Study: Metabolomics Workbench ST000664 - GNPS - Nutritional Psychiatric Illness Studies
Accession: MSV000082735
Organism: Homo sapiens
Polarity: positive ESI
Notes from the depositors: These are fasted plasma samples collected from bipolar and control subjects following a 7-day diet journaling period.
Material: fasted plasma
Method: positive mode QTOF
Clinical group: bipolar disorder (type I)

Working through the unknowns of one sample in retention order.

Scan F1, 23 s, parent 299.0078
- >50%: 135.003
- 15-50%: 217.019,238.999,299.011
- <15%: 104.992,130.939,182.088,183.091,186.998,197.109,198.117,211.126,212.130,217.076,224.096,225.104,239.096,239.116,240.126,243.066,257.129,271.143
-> Formula candidates: C7H12N2O7PS+ (score 0.10, explains 46%).

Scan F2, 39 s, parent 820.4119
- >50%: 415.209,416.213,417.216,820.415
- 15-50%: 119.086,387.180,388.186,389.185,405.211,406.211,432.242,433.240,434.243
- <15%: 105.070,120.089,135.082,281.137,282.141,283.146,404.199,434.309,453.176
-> Small ions: 135.082 C9H11O+, 119.086 C9H11+.

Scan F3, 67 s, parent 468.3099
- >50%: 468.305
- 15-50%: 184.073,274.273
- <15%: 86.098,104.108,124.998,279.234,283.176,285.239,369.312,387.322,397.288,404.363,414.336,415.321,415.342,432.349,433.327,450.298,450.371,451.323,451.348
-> Small ions: 104.108 C5H14NO+. Possible markers: 104.108 (choline). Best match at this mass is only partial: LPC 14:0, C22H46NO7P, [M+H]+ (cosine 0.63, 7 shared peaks).

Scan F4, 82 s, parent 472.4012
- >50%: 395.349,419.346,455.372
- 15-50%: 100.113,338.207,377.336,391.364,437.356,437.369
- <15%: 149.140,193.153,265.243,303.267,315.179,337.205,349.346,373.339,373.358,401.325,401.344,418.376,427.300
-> Precursor loses H2O + NH3 to 437.369. Small ions: 149.140 C5H17N4O+, 100.113 C6H14N+.

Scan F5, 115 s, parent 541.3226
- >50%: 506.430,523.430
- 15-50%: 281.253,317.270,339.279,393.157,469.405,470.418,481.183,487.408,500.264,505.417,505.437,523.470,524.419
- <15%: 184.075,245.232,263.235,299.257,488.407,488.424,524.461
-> No annotation.

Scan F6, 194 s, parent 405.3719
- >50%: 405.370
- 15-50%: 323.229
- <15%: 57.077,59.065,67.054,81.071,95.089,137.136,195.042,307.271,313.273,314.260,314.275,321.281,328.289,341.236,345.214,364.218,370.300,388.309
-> Small ions: 81.071 C6H9+, 67.054 C5H7+.

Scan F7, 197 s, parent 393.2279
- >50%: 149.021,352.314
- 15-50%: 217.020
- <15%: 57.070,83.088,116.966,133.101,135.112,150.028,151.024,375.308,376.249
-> Small ions: 133.101 C10H13+, 57.070 C4H9+.

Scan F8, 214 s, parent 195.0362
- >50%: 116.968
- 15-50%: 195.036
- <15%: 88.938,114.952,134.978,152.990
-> Reads as inorganic or metal-containing ion. Confidence 0.80.

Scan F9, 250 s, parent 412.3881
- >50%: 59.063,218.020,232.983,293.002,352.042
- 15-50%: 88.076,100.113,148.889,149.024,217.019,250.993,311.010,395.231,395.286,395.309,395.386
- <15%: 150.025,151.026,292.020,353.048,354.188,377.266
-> Small ions: 100.113 C6H14N+, 88.076 C4H10NO+.

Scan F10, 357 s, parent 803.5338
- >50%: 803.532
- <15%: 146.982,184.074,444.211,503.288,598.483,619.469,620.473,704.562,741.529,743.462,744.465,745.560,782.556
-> Ion formula probably C44H78NNaO8P+. What was isolated is the M+1 isotope of that ion. Confidence 0.82.

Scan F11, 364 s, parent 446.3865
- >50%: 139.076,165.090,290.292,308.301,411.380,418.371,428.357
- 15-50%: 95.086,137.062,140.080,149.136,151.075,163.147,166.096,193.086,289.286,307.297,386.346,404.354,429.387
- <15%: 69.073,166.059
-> Small ions: 95.086 C7H11+.

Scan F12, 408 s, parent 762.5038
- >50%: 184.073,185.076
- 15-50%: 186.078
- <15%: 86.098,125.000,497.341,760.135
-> Ion formula probably C41H74NNaO8P+. Confidence 0.78.

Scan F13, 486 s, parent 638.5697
- >50%: 339.289 [C21H39O3+],603.531
- 15-50%: 638.568 [precursor]
- <15%: 265.252,621.540
-> Likely formula C39H72O5 ([M+NH4]+, ion C39H76NO5+). Class: Glycerolipids. This scan alone may not settle the call. Confidence 0.77.

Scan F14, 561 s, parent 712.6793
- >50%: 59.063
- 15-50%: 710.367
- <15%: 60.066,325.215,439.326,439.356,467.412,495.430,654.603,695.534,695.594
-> Ion formula probably C44H90NO5+.

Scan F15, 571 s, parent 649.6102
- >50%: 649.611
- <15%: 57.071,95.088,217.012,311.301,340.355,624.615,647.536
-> Ion formula probably C42H81O4+.

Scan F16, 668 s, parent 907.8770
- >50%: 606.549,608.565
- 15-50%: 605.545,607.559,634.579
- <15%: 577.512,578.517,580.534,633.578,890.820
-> Ion formula probably C57H115N2O5+. This ion alone may not settle the call.

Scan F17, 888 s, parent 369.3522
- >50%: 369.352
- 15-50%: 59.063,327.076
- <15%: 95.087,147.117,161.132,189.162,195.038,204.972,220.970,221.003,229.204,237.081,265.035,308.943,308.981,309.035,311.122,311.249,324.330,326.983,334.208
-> Small ions: 161.132 C12H17+, 147.117 C11H15+.

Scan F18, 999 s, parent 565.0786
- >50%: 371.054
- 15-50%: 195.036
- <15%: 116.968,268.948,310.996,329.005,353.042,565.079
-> Formula candidates: C27H22N2O8PS+ (score 0.09, explains 100%).

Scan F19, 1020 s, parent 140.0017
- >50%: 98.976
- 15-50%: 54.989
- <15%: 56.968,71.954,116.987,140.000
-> Reads as inorganic or metal-containing ion. Confidence 0.80.

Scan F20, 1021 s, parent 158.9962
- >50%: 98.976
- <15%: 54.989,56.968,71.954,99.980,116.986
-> Reads as inorganic or metal-containing ion. Confidence 0.80.

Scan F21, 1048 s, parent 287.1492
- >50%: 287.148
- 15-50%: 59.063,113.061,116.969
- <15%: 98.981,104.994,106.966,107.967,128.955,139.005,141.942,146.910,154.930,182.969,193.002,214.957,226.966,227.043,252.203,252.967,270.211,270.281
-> Ion formula probably C14H23O6+.
